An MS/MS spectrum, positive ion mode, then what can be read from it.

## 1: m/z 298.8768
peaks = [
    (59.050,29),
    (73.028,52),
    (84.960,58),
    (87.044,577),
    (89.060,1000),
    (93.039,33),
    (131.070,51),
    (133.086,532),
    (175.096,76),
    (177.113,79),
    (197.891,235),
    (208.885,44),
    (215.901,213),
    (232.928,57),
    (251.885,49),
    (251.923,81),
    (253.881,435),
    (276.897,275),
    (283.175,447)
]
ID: Reads as inorganic or metal-containing ion. A better scan would help confirm this. Estimated probability 0.78. It comes off at 8.1 min.

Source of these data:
Organism: Homo sapiens
Mass spectrometer: Q Exactive
Sample metadata: material: oral cavity swab; time: day 0; method: C18 reverse phase, positive ESI, Q Exactive; extract: ethanol-water (9:1)
Tags: SEED, untargeted metabolomics, fecal
